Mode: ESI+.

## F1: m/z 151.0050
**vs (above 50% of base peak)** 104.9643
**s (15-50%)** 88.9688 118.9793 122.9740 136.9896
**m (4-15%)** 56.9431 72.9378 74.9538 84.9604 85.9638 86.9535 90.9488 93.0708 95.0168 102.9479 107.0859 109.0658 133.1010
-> Reads as inorganic or metal-containing ion. (p = 0.80). Eluted at 11.6 min. CE 30.

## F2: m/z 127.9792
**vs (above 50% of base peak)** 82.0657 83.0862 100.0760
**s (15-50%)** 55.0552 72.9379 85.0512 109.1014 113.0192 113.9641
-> Reads as iron adduct ion (FeC3H6NO+). This scan alone may not settle the call. (p = 0.92). Eluted at 11.6 min. CE 30.

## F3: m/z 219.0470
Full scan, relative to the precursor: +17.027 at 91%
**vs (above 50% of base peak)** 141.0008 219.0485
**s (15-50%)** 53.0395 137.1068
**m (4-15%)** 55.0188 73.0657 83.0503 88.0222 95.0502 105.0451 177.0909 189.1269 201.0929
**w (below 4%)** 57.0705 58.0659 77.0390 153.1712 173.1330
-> [M+H]+ of C12H10O2S, probably Diphenylsulfone, O=S(=O)(c1ccccc1)c1ccccc1. (p = 0.89). Eluted at 11.7 min. CE 30.
Annotated peaks: 219.0485 C12H11O2S+ precursor; 141.0008 C6H5O2S+ (loss of C6H6); 95.0502 C6H7O+; 83.0503 C5H7O+; 55.0188 C3H3O+; 53.0395 C4H5+
Ranked candidates for C12H10O2S [M+H]+: Diphenylsulfone, O=S(=O)(c1ccccc1)c1ccccc1, p=0.89; none of these, p=0.11

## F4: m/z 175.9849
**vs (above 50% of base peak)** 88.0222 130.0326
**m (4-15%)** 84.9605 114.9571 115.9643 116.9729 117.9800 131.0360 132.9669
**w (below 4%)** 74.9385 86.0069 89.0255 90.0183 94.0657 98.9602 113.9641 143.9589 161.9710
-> Reads as inorganic or metal-containing ion. This scan alone may not settle the call. (p = 0.78). Eluted at 11.7 min. CE 30.

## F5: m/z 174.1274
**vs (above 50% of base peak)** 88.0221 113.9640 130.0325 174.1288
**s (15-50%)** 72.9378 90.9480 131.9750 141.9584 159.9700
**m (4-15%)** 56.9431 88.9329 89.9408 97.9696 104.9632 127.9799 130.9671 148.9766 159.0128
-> The ion is C12H16N+. Another ion of the same compound would help confirm this. Much of the strong signal is not assigned to this ion. The spectrum may be mixed. Eluted at 11.7 min. CE 30.

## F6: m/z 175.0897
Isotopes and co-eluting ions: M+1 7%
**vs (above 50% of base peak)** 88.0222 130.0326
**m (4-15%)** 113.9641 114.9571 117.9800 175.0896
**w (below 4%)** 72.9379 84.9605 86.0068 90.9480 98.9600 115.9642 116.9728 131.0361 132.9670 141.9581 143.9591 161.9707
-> Ion C7H15N2OS+, likely [M+H]+ of C7H14N2OS; structure open. (p = 0.89). Eluted at 11.7 min. CE 30.
Annotated peaks: 175.0896 C7H15N2OS+ precursor; 130.0326 C5H8NOS+ (loss of C2H7N); 88.0222 C3H6NS+ (loss of C4H9NO)
Ranked candidates for C7H14N2OS [M+H]+: N,N-dimethylmorpholine-4-carbothioamide, CN(C)C(=S)N1CCOCC1, p=0.37; none of these, p=0.63

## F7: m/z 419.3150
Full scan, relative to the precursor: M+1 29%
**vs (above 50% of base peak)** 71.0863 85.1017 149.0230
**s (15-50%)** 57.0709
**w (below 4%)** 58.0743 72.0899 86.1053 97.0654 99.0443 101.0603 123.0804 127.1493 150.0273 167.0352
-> By mass alone: 85.1017 C6H13+, 71.0863 C5H11+. Formula: undetermined. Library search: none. Eluted at 11.7 min. CE 30.

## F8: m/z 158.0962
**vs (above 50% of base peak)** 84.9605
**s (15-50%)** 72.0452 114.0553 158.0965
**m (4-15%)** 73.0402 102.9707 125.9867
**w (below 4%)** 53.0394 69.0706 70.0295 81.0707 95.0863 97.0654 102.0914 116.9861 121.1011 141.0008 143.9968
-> Formula: undetermined. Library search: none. Eluted at 11.7 min. CE 30.

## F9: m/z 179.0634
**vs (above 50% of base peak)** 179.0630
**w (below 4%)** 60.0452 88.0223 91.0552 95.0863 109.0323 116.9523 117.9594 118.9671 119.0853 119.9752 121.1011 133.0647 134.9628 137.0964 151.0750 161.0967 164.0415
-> Formula: undetermined. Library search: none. Eluted at 11.7 min. CE 30.

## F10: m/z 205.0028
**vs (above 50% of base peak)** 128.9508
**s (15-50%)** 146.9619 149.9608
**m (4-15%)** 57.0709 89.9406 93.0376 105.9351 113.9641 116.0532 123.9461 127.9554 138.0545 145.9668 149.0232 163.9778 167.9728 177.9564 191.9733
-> Reads as inorganic or metal-containing ion. (p = 0.80). Eluted at 11.7 min. CE 30.

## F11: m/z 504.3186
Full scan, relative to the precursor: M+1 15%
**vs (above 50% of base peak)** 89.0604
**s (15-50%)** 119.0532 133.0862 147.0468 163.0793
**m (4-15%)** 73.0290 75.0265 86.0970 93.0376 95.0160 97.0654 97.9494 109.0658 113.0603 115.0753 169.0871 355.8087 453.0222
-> By mass alone: 169.0871 C9H13O3+, 133.0862 C6H13O3+, 113.0603 C6H9O2+, 109.0658 C7H9O+, 97.0654 C6H9O+, 89.0604 C4H9O2+, 86.0970 C5H12N+, 73.0290 C3H5O2+. Commonly read as 133.0862 (polyethylene glycol unit), 89.0604 (polyethylene glycol unit), though other structures fit. Formula: undetermined. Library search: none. Eluted at 11.7 min. CE 30.

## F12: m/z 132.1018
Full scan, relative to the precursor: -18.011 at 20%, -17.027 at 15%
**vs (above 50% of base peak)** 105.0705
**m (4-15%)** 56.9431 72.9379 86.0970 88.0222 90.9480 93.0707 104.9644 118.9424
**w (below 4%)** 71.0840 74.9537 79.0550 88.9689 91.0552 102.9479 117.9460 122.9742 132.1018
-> The ion is C6H14NO2+. Much of the strong signal is not assigned to this ion. Eluted at 11.7 min. CE 30.

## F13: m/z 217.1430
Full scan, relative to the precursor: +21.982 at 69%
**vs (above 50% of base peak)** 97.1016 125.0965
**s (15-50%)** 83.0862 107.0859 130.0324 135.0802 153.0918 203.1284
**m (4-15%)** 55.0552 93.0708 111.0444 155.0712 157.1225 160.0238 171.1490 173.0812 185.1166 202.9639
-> [M+H]+ of C11H20O4; a weak lead is Dimethyl azelate, COC(=O)CCCCCCCC(=O)OC or something close to it. Likely class: Fatty Acyls. (p = 0.52). Eluted at 11.7 min. CE 30.
Annotated peaks: 203.1284 C10H19O4+ (loss of CH2); 173.0812 C8H13O4+ (loss of C3H8); 157.1225 C9H17O2+ (loss of C2H4O2); 155.0712 C8H11O3+ (loss of C3H10O); 153.0918 C9H13O2+ (loss of C2H8O2); 135.0802 C9H11O+ (loss of C2H10O3); 125.0965 C8H13O+ (loss of C3H8O3); 111.0444 C6H7O2+; 107.0859 C8H11+; 97.1016 C7H13+; 93.0708 C7H9+; 83.0862 C6H11+; 55.0552 C4H7+
Ranked candidates for C11H20O4 [M+H]+: Dimethyl azelate, COC(=O)CCCCCCCC(=O)OC, p=0.40; 10-Methoxy-10-oxodecanoic acid, COC(=O)CCCCCCCCC(=O)O, p=0.04; none of these, p=0.56

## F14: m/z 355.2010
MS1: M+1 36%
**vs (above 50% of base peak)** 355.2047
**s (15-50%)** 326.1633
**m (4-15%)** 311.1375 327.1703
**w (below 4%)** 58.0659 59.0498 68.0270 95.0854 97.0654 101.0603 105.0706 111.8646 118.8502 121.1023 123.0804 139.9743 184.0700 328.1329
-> Ion formula probably C21H27N2O3+. (p = 0.66). Eluted at 11.7 min. CE 30.
Annotated peaks: 355.2047 C21H27N2O3+ precursor; 326.1633 C19H22N2O3+•; 123.0804 C8H11O+; 121.1023 C9H13+; 105.0706 C8H9+; 101.0603 C5H9O2+; 97.0654 C6H9O+; 95.0854 C7H11+; 59.0498 C3H7O+; 58.0659 C3H8N+

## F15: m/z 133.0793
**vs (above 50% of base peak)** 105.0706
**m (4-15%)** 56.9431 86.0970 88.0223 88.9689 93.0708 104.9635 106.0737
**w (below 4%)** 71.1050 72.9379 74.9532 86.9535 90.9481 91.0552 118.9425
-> Ion formula probably C5H13N2S+. Much of the strong signal is not assigned to this ion. Eluted at 11.7 min. CE 30.

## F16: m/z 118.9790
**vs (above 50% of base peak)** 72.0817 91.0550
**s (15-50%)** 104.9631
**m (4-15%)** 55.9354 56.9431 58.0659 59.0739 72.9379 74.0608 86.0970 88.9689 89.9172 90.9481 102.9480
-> Reads as inorganic or metal-containing ion. This scan alone may not settle the call. (p = 0.78). Eluted at 11.7 min. CE 30.

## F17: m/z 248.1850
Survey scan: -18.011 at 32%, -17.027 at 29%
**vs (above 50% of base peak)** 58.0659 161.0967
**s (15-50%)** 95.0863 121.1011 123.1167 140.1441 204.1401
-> Ion formula probably C12H26NO4+. This scan alone may not settle the call. (p = 0.72). Eluted at 11.7 min. CE 30.
Annotated peaks: 140.1441 C9H18N+; 123.1167 C9H15+; 121.1011 C9H13+; 95.0863 C7H11+; 58.0659 C3H8N+

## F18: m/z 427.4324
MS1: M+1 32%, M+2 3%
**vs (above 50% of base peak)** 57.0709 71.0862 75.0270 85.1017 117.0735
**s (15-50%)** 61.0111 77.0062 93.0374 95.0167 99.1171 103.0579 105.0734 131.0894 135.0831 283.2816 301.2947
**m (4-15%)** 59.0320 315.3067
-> By mass alone: 99.1171 C7H15+, 85.1017 C6H13+, 71.0862 C5H11+. Formula: undetermined. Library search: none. Eluted at 11.7 min. CE 30.

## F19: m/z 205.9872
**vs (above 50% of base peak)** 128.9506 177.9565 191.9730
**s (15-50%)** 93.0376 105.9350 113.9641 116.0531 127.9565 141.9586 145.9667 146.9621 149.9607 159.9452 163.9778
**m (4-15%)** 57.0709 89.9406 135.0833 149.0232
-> Reads as inorganic or metal-containing ion. (p = 0.80). Eluted at 11.7 min. CE 30.

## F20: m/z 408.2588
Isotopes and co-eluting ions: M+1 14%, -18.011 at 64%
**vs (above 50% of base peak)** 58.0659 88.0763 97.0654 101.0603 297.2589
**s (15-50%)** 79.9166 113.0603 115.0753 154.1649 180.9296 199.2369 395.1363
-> Ion formula probably C19H38NO8+. This scan alone may not settle the call. (p = 0.74). Eluted at 11.7 min. CE 30.
Annotated peaks: 115.0753 C6H11O2+; 113.0603 C6H9O2+; 101.0603 C5H9O2+; 97.0654 C6H9O+; 88.0763 C4H10NO+; 58.0659 C3H8N+

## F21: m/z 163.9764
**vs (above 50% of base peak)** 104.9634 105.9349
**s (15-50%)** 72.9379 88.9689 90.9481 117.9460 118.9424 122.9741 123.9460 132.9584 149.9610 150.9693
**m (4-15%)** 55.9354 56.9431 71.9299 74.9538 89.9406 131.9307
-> Reads as inorganic or metal-containing ion. (p = 0.80). Eluted at 11.8 min. CE 30.

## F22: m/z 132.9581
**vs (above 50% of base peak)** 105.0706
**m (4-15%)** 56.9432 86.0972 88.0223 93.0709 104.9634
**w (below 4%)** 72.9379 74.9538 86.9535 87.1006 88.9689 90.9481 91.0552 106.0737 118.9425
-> Formula: undetermined. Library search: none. The spectrum may be mixed. Eluted at 11.8 min. CE 30.

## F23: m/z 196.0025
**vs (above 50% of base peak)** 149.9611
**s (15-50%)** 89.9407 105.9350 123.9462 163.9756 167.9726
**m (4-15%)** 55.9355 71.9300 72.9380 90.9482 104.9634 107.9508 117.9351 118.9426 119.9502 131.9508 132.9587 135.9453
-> Reads as inorganic or metal-containing ion. (p = 0.80). Eluted at 11.8 min. CE 30.

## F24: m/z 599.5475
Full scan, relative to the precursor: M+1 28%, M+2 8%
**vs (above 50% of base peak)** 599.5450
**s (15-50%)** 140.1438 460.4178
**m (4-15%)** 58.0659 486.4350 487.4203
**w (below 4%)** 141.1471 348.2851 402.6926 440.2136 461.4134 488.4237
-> By mass alone: 140.1438 C9H18N+. Candidate ion formulas, none certain: C39H71N2O2+ 0.13. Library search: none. Eluted at 11.8 min. CE 30.

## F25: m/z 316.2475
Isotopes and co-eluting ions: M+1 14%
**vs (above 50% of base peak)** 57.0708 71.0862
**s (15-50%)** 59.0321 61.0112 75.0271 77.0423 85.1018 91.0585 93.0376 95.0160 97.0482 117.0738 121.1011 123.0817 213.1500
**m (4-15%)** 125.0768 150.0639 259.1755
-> Ion formula probably C17H34NO4+. Eluted at 11.8 min. CE 30.

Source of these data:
Organism: Homo sapiens
MS platform: Agilent 6545 QTOF
Preparation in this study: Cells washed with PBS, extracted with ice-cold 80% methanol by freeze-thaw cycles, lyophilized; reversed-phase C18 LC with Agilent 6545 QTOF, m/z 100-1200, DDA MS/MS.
Run details: material: breast cancer cells; genotype: control (empty vector); extract: 80% methanol; strain: MDA-MB-231; chromatography: Reversed phase; Agilent InfityLab Poroshell 120 SB-C18 (100 x 2.1mm, 2.7um)
Study: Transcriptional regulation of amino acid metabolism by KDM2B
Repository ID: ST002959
